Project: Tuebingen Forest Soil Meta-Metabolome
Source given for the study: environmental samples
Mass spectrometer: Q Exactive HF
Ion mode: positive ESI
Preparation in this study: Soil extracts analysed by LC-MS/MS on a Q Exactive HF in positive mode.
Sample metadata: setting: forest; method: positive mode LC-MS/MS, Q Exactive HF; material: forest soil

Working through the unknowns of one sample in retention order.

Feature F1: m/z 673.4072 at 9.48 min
67.055 : 0.118 "C5H7+", 69.070 : 0.113 "C5H9+", 74.097 : 0.604, 81.070 : 0.291 "C6H9+", 83.086 : 0.093 "C6H11+", 93.070 : 0.191 "C7H9+", 95.086 : 0.350 "C7H11+", 105.070 : 0.130 "C8H9+", 107.086 : 0.232 "C8H11+", 109.101 : 0.295 "C8H13+", 119.086 : 0.166 "C9H11+", 121.101 : 0.222, 123.117 : 0.154, 131.085 : 0.123, 133.101 : 0.201, 135.117 : 0.185, 145.101 : 0.150, 147.080 : 0.097 "C10H11O+", 147.117 : 0.178, 149.096 : 0.100, 149.133 : 0.120 "C11H17+", 159.117 : 0.149, 161.133 : 0.093 "C12H17+", 171.116 : 0.144, 173.132 : 0.189, 187.112 : 0.096 "C13H15O+", 191.179 : 0.303 "C14H23+", 197.132 : 0.096 "C15H17+", 253.195 : 0.103 "C19H25+", 345.241 : 0.127 "C20H34NaO3+", 355.188 : 0.106 "C20H28NaO4+", 357.204 : 0.114 "C20H30NaO4+", 655.394 : 0.202, 656.396 : 0.113, 657.408 : 0.105, 673.404 : 1.000 "C40H58NaO7+ precursor"
Interpretation: C40H58NaO7+; most likely C40H58O7 as [M+Na]+. No structure assigned. Another ion of the same compound would help confirm this. (p = 0.87)

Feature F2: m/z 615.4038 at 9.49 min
67.055 : 0.057 "C5H7+", 69.070 : 0.066 "C5H9+", 74.097 : 0.075, 81.070 : 0.104 "C6H9+", 93.070 : 0.070 "C7H9+", 95.086 : 0.130 "C7H11+", 105.070 : 0.055 "C8H9+", 107.086 : 0.103 "C8H11+", 109.101 : 0.161 "C8H13+", 119.086 : 0.072 "C9H11+", 121.101 : 0.104, 123.117 : 0.086, 131.086 : 0.071, 133.101 : 0.126, 135.117 : 0.064, 143.085 : 0.080 "C11H11+", 145.101 : 0.083, 147.080 : 0.054 "C10H11O+", 147.117 : 0.090, 149.096 : 0.056, 155.085 : 0.086 "C12H11+", 157.101 : 0.068, 159.117 : 0.073, 171.117 : 1.000, 172.120 : 0.158, 173.133 : 0.108, 183.117 : 0.140 "C14H15+", 191.180 : 0.077 "C14H23+", 195.117 : 0.067 "C15H15+", 197.133 : 0.069 "C15H17+", 211.148 : 0.092 "C16H19+", 253.195 : 0.201 "C19H25+", 255.210 : 0.047 "C19H27+", 271.205 : 0.056, 299.200 : 0.075 "C20H27O2+", 317.211 : 0.047 "C20H29O3+"
Interpretation: Ion formula probably C40H55O5+. Another ion of the same compound would help confirm this. (p = 0.72)

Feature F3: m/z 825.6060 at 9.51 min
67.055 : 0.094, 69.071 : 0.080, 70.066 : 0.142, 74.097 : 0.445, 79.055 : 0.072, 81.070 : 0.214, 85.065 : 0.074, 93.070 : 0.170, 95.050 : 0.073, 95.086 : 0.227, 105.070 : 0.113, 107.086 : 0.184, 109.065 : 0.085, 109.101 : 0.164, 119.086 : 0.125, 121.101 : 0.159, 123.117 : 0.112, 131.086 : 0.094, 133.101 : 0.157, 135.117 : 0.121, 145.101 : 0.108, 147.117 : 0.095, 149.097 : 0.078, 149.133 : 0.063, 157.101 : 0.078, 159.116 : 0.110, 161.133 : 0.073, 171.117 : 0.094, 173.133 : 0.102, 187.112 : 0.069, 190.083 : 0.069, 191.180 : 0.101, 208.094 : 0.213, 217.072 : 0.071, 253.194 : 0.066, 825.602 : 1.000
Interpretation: Fragments with one fitting formula: 161.133 C12H17+, 149.133 C11H17+, 119.086 C9H11+, 109.101 C8H13+, 109.065 C7H9O+, 107.086 C8H11+, 105.070 C8H9+, 95.086 C7H11+, 95.050 C6H7O+, 93.070 C7H9+, 85.065 C5H9O+, 81.070 C6H9+, 79.055 C6H7+, 74.097 C4H12N+.

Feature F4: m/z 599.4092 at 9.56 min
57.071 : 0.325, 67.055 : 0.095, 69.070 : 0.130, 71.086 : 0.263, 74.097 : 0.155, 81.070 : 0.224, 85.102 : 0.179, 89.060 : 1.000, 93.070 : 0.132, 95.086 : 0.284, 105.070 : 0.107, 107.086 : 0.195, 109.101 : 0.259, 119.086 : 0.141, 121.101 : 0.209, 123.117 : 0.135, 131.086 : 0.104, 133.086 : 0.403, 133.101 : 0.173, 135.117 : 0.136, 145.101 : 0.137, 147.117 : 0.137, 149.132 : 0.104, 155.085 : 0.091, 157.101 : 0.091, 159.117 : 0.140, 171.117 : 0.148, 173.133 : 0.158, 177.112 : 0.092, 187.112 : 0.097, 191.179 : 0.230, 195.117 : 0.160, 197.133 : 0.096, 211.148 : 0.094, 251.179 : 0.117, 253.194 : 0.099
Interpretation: Fragments with one fitting formula: 155.085 C12H11+, 149.132 C11H17+, 119.086 C9H11+, 109.101 C8H13+, 107.086 C8H11+, 105.070 C8H9+, 95.086 C7H11+, 93.070 C7H9+, 89.060 C4H9O2+, 85.102 C6H13+, 81.070 C6H9+, 71.086 C5H11+, 69.070 C5H9+.

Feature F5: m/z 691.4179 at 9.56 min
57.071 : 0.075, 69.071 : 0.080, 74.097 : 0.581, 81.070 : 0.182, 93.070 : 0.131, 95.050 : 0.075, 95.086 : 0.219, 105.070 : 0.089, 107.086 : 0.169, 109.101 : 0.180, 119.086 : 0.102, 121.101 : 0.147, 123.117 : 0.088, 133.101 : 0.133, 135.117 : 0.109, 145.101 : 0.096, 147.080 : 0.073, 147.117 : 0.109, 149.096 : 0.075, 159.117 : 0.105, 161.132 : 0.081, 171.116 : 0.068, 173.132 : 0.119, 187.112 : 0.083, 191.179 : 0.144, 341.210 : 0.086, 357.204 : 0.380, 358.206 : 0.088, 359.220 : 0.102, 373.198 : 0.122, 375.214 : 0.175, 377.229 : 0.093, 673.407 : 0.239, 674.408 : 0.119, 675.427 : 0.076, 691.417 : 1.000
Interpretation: Fragments with one fitting formula: 161.132 C12H17+, 119.086 C9H11+, 109.101 C8H13+, 107.086 C8H11+, 105.070 C8H9+, 95.086 C7H11+, 95.050 C6H7O+, 93.070 C7H9+, 81.070 C6H9+.

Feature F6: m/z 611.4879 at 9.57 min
55.055 : 0.168 "C4H7+", 67.055 : 0.702 "C5H7+", 69.071 : 0.312 "C5H9+", 71.050 : 0.096 "C4H7O+", 79.055 : 0.238 "C6H7+", 81.070 : 1.000 "C6H9+", 83.086 : 0.196 "C6H11+", 85.065 : 0.098 "C5H9O+", 91.055 : 0.142 "C7H7+", 93.070 : 0.351 "C7H9+", 95.086 : 0.957 "C7H11+", 96.089 : 0.079, 97.065 : 0.095 "C6H9O+", 97.102 : 0.129 "C7H13+", 105.070 : 0.131 "C8H9+", 107.086 : 0.286 "C8H11+", 109.101 : 0.527 "C8H13+", 119.086 : 0.153 "C9H11+", 121.101 : 0.376, 123.117 : 0.232, 131.086 : 0.117, 133.101 : 0.176, 135.117 : 0.292, 137.132 : 0.098 "C10H17+", 145.101 : 0.117, 147.117 : 0.178, 149.132 : 0.142 "C11H17+", 159.117 : 0.105, 161.132 : 0.164 "C12H17+", 163.148 : 0.075 "C12H19+", 173.132 : 0.123, 187.148 : 0.066 "C14H19+", 243.211 : 0.102 "C18H27+", 261.221 : 0.254 "C18H29O+", 279.232 : 0.442 "C18H31O2+", 280.235 : 0.099
Interpretation: Ion formula probably C36H67O7+. (p = 0.77).
Possible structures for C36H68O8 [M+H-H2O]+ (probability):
CCCCCC=CCC(O)C(O)CCCCCCCC(=O)OC(CCCCCCCC(=O)O)C(O)CCCCCCCCO (in silico): 0.07
CCCCCC=CCC(O)C(O)CCCCCCCC(=O)OC(CCCCCCCC(=O)O)C(O)CC(O)CCCCCC (in silico): 0.06
something else: 0.87

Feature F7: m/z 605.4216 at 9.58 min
57.071 : 0.137 "C4H9+", 67.055 : 0.121 "C5H7+", 69.071 : 0.166 "C5H9+", 74.097 : 1.000, 81.070 : 0.362 "C6H9+", 93.070 : 0.230 "C7H9+", 95.086 : 0.484 "C7H11+", 105.070 : 0.192 "C8H9+", 107.086 : 0.344 "C8H11+", 109.101 : 0.453 "C8H13+", 119.086 : 0.269 "C9H11+", 121.101 : 0.327, 123.117 : 0.208, 131.086 : 0.156, 133.101 : 0.276, 135.117 : 0.307, 145.101 : 0.218, 147.080 : 0.154 "C10H11O+", 147.117 : 0.258, 149.096 : 0.148, 149.132 : 0.188 "C11H17+", 157.101 : 0.113, 159.117 : 0.235, 161.132 : 0.148 "C12H17+", 163.148 : 0.151 "C12H19+", 171.117 : 0.180, 173.132 : 0.267, 185.132 : 0.129 "C14H17+", 187.112 : 0.142 "C13H15O+", 187.148 : 0.117 "C14H19+", 191.179 : 0.657 "C14H23+", 197.132 : 0.117 "C15H17+", 211.148 : 0.133 "C16H19+", 253.195 : 0.148 "C19H25+", 271.206 : 0.112 "C19H27O+", 605.426 : 0.797 "C30H62NaO10+ precursor"
Interpretation: The ion is C30H62NaO10+. Another ion of the same compound would help confirm this. (p = 0.95)

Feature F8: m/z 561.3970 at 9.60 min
57.071 : 0.033 "C4H9+", 67.055 : 0.027 "C5H7+", 69.070 : 0.034 "C5H9+", 74.097 : 0.230, 81.070 : 0.067 "C6H9+", 83.086 : 0.021 "C6H11+", 85.065 : 0.021 "C5H9O+", 93.070 : 0.042 "C7H9+", 95.086 : 0.078 "C7H11+", 105.070 : 0.028 "C8H9+", 107.086 : 0.061 "C8H11+", 109.101 : 0.078 "C8H13+", 119.086 : 0.044 "C9H11+", 121.101 : 0.066, 123.117 : 0.037, 131.085 : 0.023, 133.101 : 0.053, 135.117 : 0.045, 145.101 : 0.036, 147.081 : 0.026 "C10H11O+", 147.117 : 0.033, 149.096 : 0.019, 149.133 : 0.033 "C11H17+", 157.101 : 0.018, 159.117 : 0.036, 161.133 : 0.028 "C12H17+", 163.148 : 0.031 "C12H19+", 171.117 : 0.031, 173.133 : 0.037, 175.148 : 0.019 "C13H19+", 185.132 : 0.020 "C14H17+", 187.112 : 0.024 "C13H15O+", 187.148 : 0.021 "C14H19+", 191.179 : 0.076 "C14H23+", 197.132 : 0.020 "C15H17+", 561.397 : 1.000 "C28H58NaO9+ precursor"
Interpretation: C28H58NaO9+; most likely C28H58O9 as [M+Na]+. No structure assigned. Another ion of the same compound would help confirm this. (p = 0.83)

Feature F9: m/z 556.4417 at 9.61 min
55.055 : 0.051 "C4H7+", 57.071 : 0.318 "C4H9+", 67.055 : 0.072 "C5H7+", 69.070 : 0.104 "C5H9+", 71.086 : 0.245 "C5H11+", 73.065 : 0.078 "C4H9O+", 74.097 : 0.254, 81.070 : 0.160 "C6H9+", 83.086 : 0.062 "C6H11+", 85.102 : 0.158 "C6H13+", 87.045 : 0.052 "C4H7O2+", 89.060 : 1.000 "C4H9O2+", 93.070 : 0.080 "C7H9+", 95.086 : 0.195 "C7H11+", 97.101 : 0.065 "C7H13+", 105.070 : 0.055 "C8H9+", 107.086 : 0.104 "C8H11+", 109.101 : 0.156 "C8H13+", 119.086 : 0.087 "C9H11+", 121.101 : 0.120, 123.117 : 0.065, 131.086 : 0.048, 133.086 : 0.385, 133.101 : 0.102, 135.117 : 0.105, 145.101 : 0.068, 147.117 : 0.074, 149.133 : 0.061 "C11H17+", 159.117 : 0.064, 171.117 : 0.060, 173.133 : 0.071, 177.112 : 0.091 "C8H17O4+", 187.111 : 0.047 "C13H15O+", 191.179 : 0.159 "C14H23+", 197.133 : 0.052 "C15H17+", 211.148 : 0.050 "C16H19+"
Interpretation: Ion formula probably C28H62NO9+. (p = 0.89)

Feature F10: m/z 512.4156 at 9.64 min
55.055 : 0.026, 57.071 : 0.300 "C4H9+", 67.055 : 0.037, 69.071 : 0.067 "C5H9+", 71.086 : 0.229 "C5H11+", 73.065 : 0.062 "C4H9O+", 74.097 : 0.142, 81.070 : 0.078 "C6H9+", 83.086 : 0.040, 85.102 : 0.150 "C6H13+", 87.044 : 0.042 "C4H7O2+", 89.060 : 1.000 "C4H9O2+", 90.063 : 0.044, 93.070 : 0.047 "C7H9+", 95.086 : 0.094 "C7H11+", 97.102 : 0.045 "C7H13+", 99.117 : 0.031, 105.070 : 0.031, 107.086 : 0.064 "C8H11+", 109.101 : 0.070 "C8H13+", 119.086 : 0.041 "C9H11+", 121.101 : 0.068, 123.117 : 0.042, 131.085 : 0.033, 133.086 : 0.389, 134.089 : 0.030, 135.117 : 0.046, 145.101 : 0.038, 147.117 : 0.037, 159.116 : 0.031, 161.133 : 0.032, 173.132 : 0.045, 177.112 : 0.092 "C8H17O4+", 191.179 : 0.043 "C14H23+", 325.214 : 0.029, 454.405 : 0.027
Interpretation: Tentatively Dodecylheptaglycol, CCCCCCCCCCCCOCCOCCOCCOCCOCCOCCOCCO or a related isomer (C26H54O8, [M+NH4]+). Class: Organooxygen compounds. (p = 0.50).
Possible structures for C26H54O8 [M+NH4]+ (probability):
Dodecylheptaglycol, CCCCCCCCCCCCOCCOCCOCCOCCOCCOCCOCCO: 0.50
something else: 0.50

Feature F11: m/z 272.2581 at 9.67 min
55.055 : 0.461 "C4H7+", 57.071 : 0.558 "C4H9+", 67.055 : 0.299 "C5H7+", 69.070 : 1.000 "C5H9+", 71.086 : 0.280 "C5H11+", 81.070 : 0.671 "C6H9+", 83.086 : 0.875 "C6H11+", 93.070 : 0.428 "C7H9+", 95.086 : 0.832 "C7H11+", 97.065 : 0.236 "C6H9O+", 97.102 : 0.577 "C7H13+", 105.070 : 0.364 "C8H9+", 107.049 : 0.362, 107.086 : 0.574 "C8H11+", 109.101 : 0.734 "C8H13+", 119.086 : 0.359 "C9H11+", 121.101 : 0.507, 123.117 : 0.353, 131.086 : 0.340, 133.065 : 0.252, 133.101 : 0.443, 135.117 : 0.378, 145.101 : 0.328, 147.080 : 0.529, 147.117 : 0.419, 149.096 : 0.271, 157.101 : 0.245, 159.117 : 0.379, 171.117 : 0.330, 173.096 : 0.302, 173.132 : 0.314, 185.132 : 0.286, 199.148 : 0.362, 227.143 : 0.341, 229.158 : 0.487, 255.210 : 0.353
Interpretation: Ion formula probably C16H34NO2+. (p = 0.79)

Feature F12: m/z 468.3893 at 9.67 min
55.055 : 0.074 "C4H7+", 57.071 : 0.275 "C4H9+", 67.055 : 0.116 "C5H7+", 69.070 : 0.210 "C5H9+", 71.086 : 0.229 "C5H11+", 74.097 : 0.200, 81.070 : 0.278 "C6H9+", 83.086 : 0.126 "C6H11+", 85.102 : 0.129 "C6H13+", 89.060 : 1.000, 93.070 : 0.186 "C7H9+", 95.086 : 0.346 "C7H11+", 97.101 : 0.091 "C7H13+", 105.070 : 0.111 "C8H9+", 107.086 : 0.226 "C8H11+", 109.101 : 0.281 "C8H13+", 119.086 : 0.161 "C9H11+", 121.101 : 0.234, 123.117 : 0.132, 131.086 : 0.083, 133.086 : 0.396, 133.101 : 0.183, 135.117 : 0.170, 144.066 : 0.104, 145.101 : 0.109, 147.117 : 0.123, 149.096 : 0.096, 149.133 : 0.101 "C11H17+", 159.116 : 0.130, 161.094 : 0.077, 161.132 : 0.102 "C12H17+", 171.117 : 0.080, 173.132 : 0.121, 175.148 : 0.089 "C13H19+", 177.112 : 0.093, 191.179 : 0.141 "C14H23+"
Interpretation: C24H54NO7+; most likely C24H50O7 as [M+NH4]+. No structure assigned. This scan alone may not settle the call. (p = 0.73).
Possible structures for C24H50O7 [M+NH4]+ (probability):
Hexaethylene glycol monododecyl ether, CCCCCCCCCCCCOCCOCCOCCOCCOCCOCCO: 0.35
something else: 0.65

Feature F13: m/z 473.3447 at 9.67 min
55.055 : 0.079 "C4H7+", 57.071 : 0.078 "C4H9+", 67.055 : 0.101 "C5H7+", 69.070 : 0.172 "C5H9+", 71.086 : 0.039 "C5H11+", 74.097 : 0.066, 81.070 : 0.252 "C6H9+", 83.086 : 0.122 "C6H11+", 93.070 : 0.102 "C7H9+", 95.086 : 0.273 "C7H11+", 97.101 : 0.087 "C7H13+", 105.070 : 0.071 "C8H9+", 107.086 : 0.136 "C8H11+", 109.065 : 0.042 "C7H9O+", 109.101 : 0.233 "C8H13+", 119.086 : 0.101 "C9H11+", 121.101 : 0.139, 123.081 : 0.042 "C8H11O+", 123.117 : 0.114, 131.086 : 0.049, 133.101 : 0.090, 135.117 : 0.113, 137.133 : 0.043 "C10H17+", 145.101 : 0.072, 147.117 : 0.070, 149.096 : 0.046, 149.132 : 0.070 "C11H17+", 157.101 : 0.041, 159.117 : 0.063, 161.132 : 0.057 "C12H17+", 163.148 : 0.047 "C12H19+", 173.133 : 0.048, 175.148 : 0.045 "C13H19+", 189.164 : 0.040 "C14H21+", 191.179 : 0.194 "C14H23+", 473.345 : 1.000 "C24H50NaO7+ precursor"
Interpretation: C24H50NaO7+; most likely C24H50O7 as [M+Na]+. No structure assigned. Another ion of the same compound would help confirm this. (p = 0.72)

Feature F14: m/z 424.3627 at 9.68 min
55.055 : 0.116 "C4H7+", 57.071 : 0.424 "C4H9+", 67.055 : 0.102 "C5H7+", 69.070 : 0.677 "C5H9+", 71.086 : 0.312 "C5H11+", 79.055 : 0.062 "C6H7+", 81.070 : 0.308 "C6H9+", 83.086 : 0.261 "C6H11+", 85.102 : 0.170 "C6H13+", 89.060 : 1.000, 93.070 : 0.165 "C7H9+", 95.086 : 0.314 "C7H11+", 97.101 : 0.102 "C7H13+", 105.070 : 0.100 "C8H9+", 107.086 : 0.183 "C8H11+", 109.101 : 0.199 "C8H13+", 119.086 : 0.101 "C9H11+", 121.101 : 0.186, 123.081 : 0.061 "C8H11O+", 123.117 : 0.094, 133.086 : 0.344, 133.101 : 0.120, 135.117 : 0.148, 145.101 : 0.061, 147.117 : 0.096, 149.133 : 0.076 "C11H17+", 159.117 : 0.071, 161.096 : 0.058 "C11H13O+", 161.132 : 0.083 "C12H17+", 163.148 : 0.082 "C12H19+", 173.096 : 0.064, 173.132 : 0.060, 239.147 : 0.093, 299.164 : 0.097, 301.180 : 0.091, 407.290 : 0.067
Interpretation: Tentatively Laureth-5, CCCCCCCCCCCCOCCOCCOCCOCCOCCO or a related isomer (C22H46O6, [M+NH4]+). (p = 0.51).
Possible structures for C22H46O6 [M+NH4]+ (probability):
Laureth-5, CCCCCCCCCCCCOCCOCCOCCOCCOCCO: 0.51
CCCCCCC(C)CCCCOCCOCCOCCOCCOCCO: 0.03
CCCCCCCCC(C)CCOCCOCCOCCOCCOCCO: 0.03
something else: 0.43

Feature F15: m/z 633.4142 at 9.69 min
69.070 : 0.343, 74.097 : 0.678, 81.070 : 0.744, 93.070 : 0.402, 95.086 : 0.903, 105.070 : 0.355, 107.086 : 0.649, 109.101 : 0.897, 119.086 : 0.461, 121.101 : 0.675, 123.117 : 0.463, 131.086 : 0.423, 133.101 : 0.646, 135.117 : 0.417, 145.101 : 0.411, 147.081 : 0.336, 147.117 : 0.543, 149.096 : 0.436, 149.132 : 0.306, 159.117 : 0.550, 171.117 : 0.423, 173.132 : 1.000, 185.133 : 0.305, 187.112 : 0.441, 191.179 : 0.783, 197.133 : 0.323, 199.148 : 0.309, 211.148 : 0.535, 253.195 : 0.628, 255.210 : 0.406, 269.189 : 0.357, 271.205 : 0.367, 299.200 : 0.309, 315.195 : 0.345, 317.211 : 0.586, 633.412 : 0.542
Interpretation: Possibly a dimer of the ion at 317.211. Fragments with one fitting formula: 149.132 C11H17+, 119.086 C9H11+, 109.101 C8H13+, 107.086 C8H11+, 105.070 C8H9+, 95.086 C7H11+, 93.070 C7H9+, 81.070 C6H9+.

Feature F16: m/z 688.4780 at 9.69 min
74.097 : 0.661, 81.070 : 0.319 "C6H9+", 93.070 : 0.196 "C7H9+", 95.086 : 0.356 "C7H11+", 107.086 : 0.282 "C8H11+", 109.101 : 0.544 "C8H13+", 119.086 : 0.173 "C9H11+", 121.101 : 0.278, 123.117 : 0.687, 131.086 : 0.182, 133.101 : 0.400, 135.117 : 0.217, 145.101 : 0.182, 147.117 : 0.285, 149.096 : 0.165, 155.085 : 0.165 "C12H11+", 159.117 : 0.292, 171.117 : 0.170, 173.132 : 0.347, 185.132 : 0.159 "C14H17+", 191.179 : 0.255 "C14H23+", 197.132 : 0.182 "C15H17+", 199.148 : 0.207 "C15H19+", 211.148 : 0.393 "C16H19+", 253.195 : 0.331 "C19H25+", 255.211 : 0.165 "C19H27+", 269.225 : 0.326, 271.205 : 0.258 "C19H27O+", 299.200 : 0.161 "C20H27O2+", 301.216 : 0.727 "C20H29O2+", 302.219 : 0.187, 317.211 : 0.323 "C20H29O3+", 321.182 : 0.172, 339.193 : 0.244, 357.203 : 1.000, 358.206 : 0.171
Interpretation: Ion formula probably C40H66NO8+. (p = 0.58)
